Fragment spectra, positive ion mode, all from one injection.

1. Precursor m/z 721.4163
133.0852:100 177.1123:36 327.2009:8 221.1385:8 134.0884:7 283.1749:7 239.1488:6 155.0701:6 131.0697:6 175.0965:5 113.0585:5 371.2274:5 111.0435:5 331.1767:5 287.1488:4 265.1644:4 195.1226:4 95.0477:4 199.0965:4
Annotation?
Candidate ion formulas, none certain: C32H65O17+ (95% of fragment height). RT 6.0 min.

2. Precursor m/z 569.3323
133.0850:100 177.1121:45 569.3325:16[precursor] 221.1378:12 131.0691:8[C6H11O3+] 134.0881:7 175.0965:7 155.0980:7 113.0585:7[C6H9O2+] 327.2021:6 415.2543:6 283.1756:6 239.1495:6 195.1230:5 265.1646:5 326.2445:5 95.0479:5[C6H7O+] 155.0703:5[C8H11O3+] 459.2797:5[C26H39N2O5+] 371.2271:4
Identity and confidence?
Best ion formula, uncertain: C31H45N4O6+. This ion alone may not settle the call. RT 6.3 min.

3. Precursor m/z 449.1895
433.1978:100 232.1329:84[C14H18NO2+] 373.1764:76[C20H25N2O5+] 215.1063:74[C14H15O2+] 159.0438:54[C10H7O2+] 96.0431:49[C5H6NO+] 374.1608:49[C20H24NO6+] 142.0487:47[C6H8NO3+] 250.1438:40[C14H20NO3+] 141.0651:35[C6H9N2O2+] 165.0482:33[C4H9N2O5+] 98.0588:32[C5H8NO+] 124.0381:28[C6H6NO2+] 231.1428:28 434.1998:25 432.2153:19 159.0736:18[C6H11N2O3+] 388.0628:18 166.0498:15 197.0937:15[C14H13O+] 133.0649:14[C9H9O+] 415.1837:14 176.0711:13[C10H10NO2+] 184.0595:13[C8H10NO4+] 233.1182:13 149.0230:13[C8H5O3+] 201.0870:12[C8H13N2O4+] 432.0514:12 143.0542:12 209.1287:12[C11H17N2O2+] 149.0586:12[C9H9O2+] 157.0631:11[C11H9O+] 190.0333:11[C6H8NO6+] 126.0751:11 214.0911:10[C6H16NO7+] 356.1558:10
Best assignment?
Best ion formula, uncertain: C22H29N2O8+. RT 6.4 min.

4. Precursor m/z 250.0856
131.0723:100 112.0209:95[C5H6NS+] 130.0648:94[C9H8N+] 105.0689:69[C8H9+] 128.0613:62 119.0846:48[C9H11+] 129.0682:46[C10H9+] 117.0688:45[C9H9+] 146.0966:40[C10H12N+] 144.0802:35[C10H10N+] 118.0646:31[C8H8N+] 161.0414:28[C10H9S+] 104.9991:28[C3H5O2S+] 104.0486:25[C7H6N+] 158.0275:21[C6H8NO2S+] 115.0530:20[C9H7+] 126.0361:19[C6H8NS+] 204.0842:18[C12H14NS+] 103.0532:18[C8H7+] 170.0971:17 124.0200:15[C6H6NS+] 182.0275:15[C8H8NO2S+] 145.0882:15 222.0574:15[C11H12NO2S+] 125.0286:15 176.0540:15 171.1038:15 141.0693:14[C11H9+] 143.0852:14[C11H11+] 156.0801:12[C11H10N+] 132.0773:12 113.0247:11 250.0884:10[precursor] 147.0255:9[C9H7S+] 106.0647:9[C7H8N+] 162.0488:9
Identity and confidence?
Likely formula C13H15NO2S ([M+H]+, ion C13H16NO2S+). A better scan would help confirm this. RT 6.7 min.

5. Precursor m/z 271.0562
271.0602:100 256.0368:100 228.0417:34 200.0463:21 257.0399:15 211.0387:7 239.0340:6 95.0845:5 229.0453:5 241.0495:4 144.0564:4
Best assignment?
Candidate ion formulas, none certain: C15H11O5+ (93% of fragment height). RT 7.2 min.

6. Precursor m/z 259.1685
95.0843:100[C7H11+] 97.0997:90[C7H13+] 121.0998:37[C9H13+] 107.0843:32[C8H11+] 97.0640:28[C6H9O+] 109.1002:27[C8H13+] 111.1162:20[C8H15+] 135.1158:17[C10H15+] 111.0789:16[C7H11O+] 231.1794:15 177.1633:14[C13H21+] 119.0826:14 98.1027:14 133.0992:13[C10H13+] 105.0695:12[C8H9+] 232.1778:8 117.0682:6[C9H9+] 136.1201:6 115.0530:6[C9H7+] 96.0871:5 148.0434:5 155.0850:5[C12H11+] 171.0047:5 95.0477:5[C6H7O+] 101.9486:5 123.1166:5[C9H15+] 129.0710:5[C10H9+] 132.9365:5 178.1845:5 191.0908:5 119.0494:4[C8H7O+] 149.1356:4 105.0392:4 113.0582:4[C6H9O2+] 125.1297:4 157.0614:4
Annotation?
Best ion formula, uncertain: C17H23O2+. A better scan would help confirm this. RT 7.6 min.
Candidates for C17H22O2 [M+H]+, with the chance of each: 3,7-dimethylocta-1,6-dien-3-yl benzoate, C=CC(C)(CCC=C(C)C)OC(=O)c1ccccc1 (18%) | none of these (82%)

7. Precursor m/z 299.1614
299.1650:100[precursor] 131.0485:12[C9H7O+] 103.0530:10[C8H7+] 239.1063:9[C16H15O2+] 284.1417:5 235.1653:4 251.1319:3 240.1087:2 132.0515:2 117.0664:2 211.0736:2[C14H11O2+] 212.0818:2 254.1295:1 280.0592:1 259.0848:1 282.1230:1 181.0613:1 183.0785:1[C13H11O+] 115.0504:1 119.0151:1 269.1400:1 297.1518:1 285.1461:1 213.0888:1[C14H13O2+] 131.0827:1 246.0862:1 235.1937:1 120.0808:1 168.0558:1 118.0712:1 255.1045:1 124.9869:1 132.0788:1 104.0548:1 207.1829:1 98.9838:1
Best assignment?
Likely formula C19H22O3 ([M+H]+, ion C19H23O3+). RT 7.6 min.
Candidates for C19H22O3 [M+H]+, with the chance of each: CC12CCC(C(OC(=O)C=Cc3ccccc3)C1=O)C2(C)C (14%) | CC12CC(OC(=O)C=Cc3ccccc3)C(C1)C(C)(C)C2=O (7%) | CC1=CC(O)C(C(=O)C=Cc2ccccc2)C(C)(C)CC1=O (3%) | none of these (76%)

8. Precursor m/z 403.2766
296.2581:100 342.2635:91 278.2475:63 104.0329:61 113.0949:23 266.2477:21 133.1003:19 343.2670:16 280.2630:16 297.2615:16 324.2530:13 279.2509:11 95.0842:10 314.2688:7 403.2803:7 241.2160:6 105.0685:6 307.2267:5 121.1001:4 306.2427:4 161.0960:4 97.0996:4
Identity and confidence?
Candidate ion formulas, none certain: C20H39N2O6+ (100% of fragment height). Low-mass fragments fit 104.0329 C3H6NO3+. RT 7.7 min.

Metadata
Organism or sample type: Photorhabdus or Xenorhabdus
Mass spectrometer: impact
Study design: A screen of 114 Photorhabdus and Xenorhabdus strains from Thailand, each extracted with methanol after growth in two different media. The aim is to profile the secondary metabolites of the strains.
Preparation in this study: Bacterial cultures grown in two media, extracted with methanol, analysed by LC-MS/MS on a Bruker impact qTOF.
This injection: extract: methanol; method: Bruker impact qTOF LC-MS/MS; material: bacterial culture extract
Dataset: PhotoXeno Thai screen
